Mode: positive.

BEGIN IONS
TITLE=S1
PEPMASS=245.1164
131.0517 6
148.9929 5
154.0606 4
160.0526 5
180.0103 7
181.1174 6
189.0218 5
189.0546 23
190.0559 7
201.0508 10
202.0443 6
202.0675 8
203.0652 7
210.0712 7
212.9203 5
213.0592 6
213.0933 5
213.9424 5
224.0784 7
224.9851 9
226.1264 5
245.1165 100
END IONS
Losses from the precursor: C4H8 to 189.0546. Composition C15H17O3+; not identified further. A better scan would help confirm this. Retention 6.8 min.

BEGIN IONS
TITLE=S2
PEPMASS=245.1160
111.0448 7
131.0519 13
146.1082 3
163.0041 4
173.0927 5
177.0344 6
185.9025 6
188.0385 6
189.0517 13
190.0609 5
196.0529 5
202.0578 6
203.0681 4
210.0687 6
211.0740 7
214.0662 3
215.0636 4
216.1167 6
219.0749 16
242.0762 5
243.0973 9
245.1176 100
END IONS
Losses from the precursor: C3H6 to 203.0681. Composition C15H17O3+; not identified further. A better scan would help confirm this. Retention 6.8 min.

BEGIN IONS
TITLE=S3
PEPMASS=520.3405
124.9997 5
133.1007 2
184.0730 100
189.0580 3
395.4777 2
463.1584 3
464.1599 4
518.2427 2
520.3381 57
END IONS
C26H51NO7P+; most likely C26H50NO7P as [M+H]+. No structure assigned. A better scan would help confirm this. Retention 6.8 min.

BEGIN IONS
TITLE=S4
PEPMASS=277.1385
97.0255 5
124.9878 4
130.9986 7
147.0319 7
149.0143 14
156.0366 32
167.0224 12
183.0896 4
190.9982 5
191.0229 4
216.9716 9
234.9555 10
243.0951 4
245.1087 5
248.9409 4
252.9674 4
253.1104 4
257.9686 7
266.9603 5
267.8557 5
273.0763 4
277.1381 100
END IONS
Unassigned. Retention 6.8 min.

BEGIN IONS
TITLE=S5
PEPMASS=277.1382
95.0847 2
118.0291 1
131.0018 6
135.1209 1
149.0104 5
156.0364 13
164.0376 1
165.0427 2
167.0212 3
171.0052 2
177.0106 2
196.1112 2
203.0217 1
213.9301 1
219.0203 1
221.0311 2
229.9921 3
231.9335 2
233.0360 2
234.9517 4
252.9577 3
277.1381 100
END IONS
Not annotated. Retention 6.8 min.

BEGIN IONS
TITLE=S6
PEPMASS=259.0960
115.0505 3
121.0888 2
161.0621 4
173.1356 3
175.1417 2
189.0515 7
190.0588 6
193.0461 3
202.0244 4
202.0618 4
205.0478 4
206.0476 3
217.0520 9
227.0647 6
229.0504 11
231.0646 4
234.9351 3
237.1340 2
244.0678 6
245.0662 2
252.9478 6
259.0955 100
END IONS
Losses from the precursor: C2H4 to 231.0646. Composition C15H15O4+; not identified further. Retention 6.9 min.

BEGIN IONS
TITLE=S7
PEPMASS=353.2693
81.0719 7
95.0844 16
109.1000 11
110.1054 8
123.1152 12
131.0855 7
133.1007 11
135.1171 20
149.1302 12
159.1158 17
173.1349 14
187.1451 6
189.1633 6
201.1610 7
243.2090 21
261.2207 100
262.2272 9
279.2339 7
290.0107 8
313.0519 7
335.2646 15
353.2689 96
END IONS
Fragment formulas: 261.2207 C18H29O+, 135.1171 C10H15+. Ion formula probably C21H37O4+. Retention 6.9 min.

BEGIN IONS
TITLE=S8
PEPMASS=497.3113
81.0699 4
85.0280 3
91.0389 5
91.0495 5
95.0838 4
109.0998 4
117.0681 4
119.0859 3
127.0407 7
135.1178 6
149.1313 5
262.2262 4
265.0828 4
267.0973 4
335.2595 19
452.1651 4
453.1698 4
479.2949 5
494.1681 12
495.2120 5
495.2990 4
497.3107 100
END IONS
Losses from the precursor: C6H10O5 to 335.2595. Assigned ions: 149.1313 C11H17+, 91.0389 C3H7O3+, 81.0699 C6H9+. Ion formula probably C27H45O8+. Retention 6.9 min.

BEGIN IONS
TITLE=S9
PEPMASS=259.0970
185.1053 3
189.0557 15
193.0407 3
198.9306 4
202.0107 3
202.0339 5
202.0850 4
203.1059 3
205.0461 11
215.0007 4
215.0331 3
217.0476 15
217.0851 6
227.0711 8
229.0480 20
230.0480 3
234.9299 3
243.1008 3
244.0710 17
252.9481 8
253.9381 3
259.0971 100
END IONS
Losses from the precursor: CH4O to 227.0711, C2H2O to 217.0851. Peaks explained: 229.0480 C13H9O4+, 217.0851 C13H13O3+, 215.0331 C12H7O4+, 203.1059 C13H15O2+. Ion formula probably C15H15O4+. Retention 6.9 min.

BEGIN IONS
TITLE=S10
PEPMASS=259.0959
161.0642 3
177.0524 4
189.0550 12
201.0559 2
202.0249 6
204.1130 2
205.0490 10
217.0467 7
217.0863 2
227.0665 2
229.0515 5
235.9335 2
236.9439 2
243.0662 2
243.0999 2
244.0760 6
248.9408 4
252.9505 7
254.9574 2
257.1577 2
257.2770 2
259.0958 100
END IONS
Assigned ions: 217.0863 C13H13O3+, 205.0490 C11H9O4+, 189.0550 C11H9O3+. C15H15O4+; most likely C15H14O4 as [M+H]+. No structure assigned. Retention 6.9 min.

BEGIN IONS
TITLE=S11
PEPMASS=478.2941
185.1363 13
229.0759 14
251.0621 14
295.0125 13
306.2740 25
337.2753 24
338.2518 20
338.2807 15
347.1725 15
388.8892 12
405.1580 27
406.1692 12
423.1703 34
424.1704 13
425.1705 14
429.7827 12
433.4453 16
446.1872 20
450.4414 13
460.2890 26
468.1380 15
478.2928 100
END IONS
Losses from the precursor: C2H8NO4P to 337.2753. Composition C23H45NO7P+; not identified further. A better scan would help confirm this. Much of the strong signal is not assigned to this ion. Retention 6.9 min.

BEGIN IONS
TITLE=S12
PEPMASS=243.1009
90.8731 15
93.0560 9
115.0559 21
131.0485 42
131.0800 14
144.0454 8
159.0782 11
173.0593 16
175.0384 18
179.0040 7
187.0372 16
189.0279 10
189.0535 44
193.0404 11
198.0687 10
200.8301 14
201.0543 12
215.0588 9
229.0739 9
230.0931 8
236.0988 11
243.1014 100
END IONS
Losses from the precursor: C3H6 to 201.0543, C4H8 to 187.0372, C5H8 to 175.0384. Assigned ions: 189.0535 C11H9O3+, 175.0384 C10H7O3+, 173.0593 C11H9O2+, 131.0485 C9H7O+. Composition C15H15O3+; not identified further. Retention 6.9 min.

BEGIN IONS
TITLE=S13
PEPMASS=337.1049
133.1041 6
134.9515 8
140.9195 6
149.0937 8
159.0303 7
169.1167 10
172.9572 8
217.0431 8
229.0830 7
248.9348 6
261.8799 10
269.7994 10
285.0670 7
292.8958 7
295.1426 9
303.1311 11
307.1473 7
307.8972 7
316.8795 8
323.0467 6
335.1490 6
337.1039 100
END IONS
Ion formula probably C18H18NaO5+. Another ion of the same compound would help confirm this. Retention 6.9 min.

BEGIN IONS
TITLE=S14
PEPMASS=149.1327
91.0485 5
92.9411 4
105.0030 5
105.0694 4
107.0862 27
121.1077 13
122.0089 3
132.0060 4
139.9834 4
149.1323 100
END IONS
Losses from the precursor: C3H6 to 107.0862. Composition C11H17+; not identified further. A better scan would help confirm this. Retention 7.0 min.

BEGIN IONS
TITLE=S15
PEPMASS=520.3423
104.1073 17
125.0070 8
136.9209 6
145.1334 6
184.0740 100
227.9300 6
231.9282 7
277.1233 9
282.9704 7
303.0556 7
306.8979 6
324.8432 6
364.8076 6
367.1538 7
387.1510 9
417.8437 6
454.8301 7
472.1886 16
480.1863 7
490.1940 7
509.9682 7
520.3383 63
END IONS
By mass alone: 145.1334 C7H17N2O+, 104.1073 C5H14NO+. Retention 7.0 min.

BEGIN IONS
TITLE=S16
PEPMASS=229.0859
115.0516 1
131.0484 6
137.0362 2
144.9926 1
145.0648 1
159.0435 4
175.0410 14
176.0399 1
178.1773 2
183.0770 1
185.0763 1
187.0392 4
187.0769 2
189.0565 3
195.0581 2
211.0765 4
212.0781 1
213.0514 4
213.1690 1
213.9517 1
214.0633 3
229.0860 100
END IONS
Losses from the precursor: C3H6 to 187.0392. Composition C14H13O3+; not identified further. A better scan would help confirm this. Retention 7.0 min.

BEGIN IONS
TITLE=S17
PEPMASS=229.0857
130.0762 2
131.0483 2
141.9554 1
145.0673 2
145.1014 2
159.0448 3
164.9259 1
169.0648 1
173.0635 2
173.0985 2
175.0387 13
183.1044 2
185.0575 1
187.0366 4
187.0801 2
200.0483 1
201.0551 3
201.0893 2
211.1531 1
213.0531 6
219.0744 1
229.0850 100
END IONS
Losses from the precursor: C2H4 to 201.0551, C2H4O2 to 169.0648. Assigned ions: 175.0387 C10H7O3+, 169.0648 C12H9O+, 145.1014 C11H13+, 131.0483 C9H7O+. Composition C14H13O3+; not identified further. Retention 7.1 min.

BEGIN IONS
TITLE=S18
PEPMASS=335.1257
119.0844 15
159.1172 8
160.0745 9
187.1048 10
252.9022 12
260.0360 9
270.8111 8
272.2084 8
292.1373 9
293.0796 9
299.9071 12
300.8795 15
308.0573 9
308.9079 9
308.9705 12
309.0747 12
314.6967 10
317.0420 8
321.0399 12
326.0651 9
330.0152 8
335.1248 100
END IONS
Losses from the precursor: C3H6 to 293.0796. Ion formula probably C19H20NaO4+. Another ion of the same compound would help confirm this. Retention 7.1 min.

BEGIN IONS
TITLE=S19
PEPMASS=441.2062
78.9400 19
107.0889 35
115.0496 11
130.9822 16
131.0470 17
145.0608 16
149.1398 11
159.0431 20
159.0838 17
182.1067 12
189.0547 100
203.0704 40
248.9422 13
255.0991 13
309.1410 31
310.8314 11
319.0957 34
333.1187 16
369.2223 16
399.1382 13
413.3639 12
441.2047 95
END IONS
By mass alone: 149.1398 C5H17N4O+, 145.0608 C5H9N2O3+, 115.0496 C4H7N2O2+. Retention 7.1 min.

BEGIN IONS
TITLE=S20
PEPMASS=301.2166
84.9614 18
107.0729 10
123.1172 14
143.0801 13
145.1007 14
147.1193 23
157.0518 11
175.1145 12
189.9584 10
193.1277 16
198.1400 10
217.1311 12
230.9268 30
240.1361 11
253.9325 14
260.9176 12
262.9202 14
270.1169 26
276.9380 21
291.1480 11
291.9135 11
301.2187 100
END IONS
By mass alone: 145.1007 C11H13+. Retention 7.1 min.

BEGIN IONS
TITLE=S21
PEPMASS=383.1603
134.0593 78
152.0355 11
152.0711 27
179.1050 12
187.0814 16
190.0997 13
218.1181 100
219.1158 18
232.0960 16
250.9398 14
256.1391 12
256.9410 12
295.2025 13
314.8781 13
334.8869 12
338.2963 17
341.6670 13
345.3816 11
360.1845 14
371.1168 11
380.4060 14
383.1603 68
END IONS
Ion formula probably C21H23N2O5+. A better scan would help confirm this. Retention 7.1 min.

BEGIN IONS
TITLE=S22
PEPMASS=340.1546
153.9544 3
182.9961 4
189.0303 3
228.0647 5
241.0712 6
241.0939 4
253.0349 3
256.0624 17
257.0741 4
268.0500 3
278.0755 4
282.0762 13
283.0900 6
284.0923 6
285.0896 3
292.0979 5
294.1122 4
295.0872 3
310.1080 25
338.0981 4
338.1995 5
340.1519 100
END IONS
Losses from the precursor: C2H6O to 294.1122, C4H8 to 284.0923. Ion formula probably C20H22NO4+. Retention 7.2 min.

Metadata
Sample origin: Citrus sinensis
Instrument: maXis 4G
Preparation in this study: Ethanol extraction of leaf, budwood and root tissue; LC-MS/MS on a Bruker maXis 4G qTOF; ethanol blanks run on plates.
Run details: strain: Parson Brown scion; disease rating: 3.5; material: Leaf; health: Sick; genotype: rootstock Sour Orange; setting: orchard grove; extract: ethanol
Project: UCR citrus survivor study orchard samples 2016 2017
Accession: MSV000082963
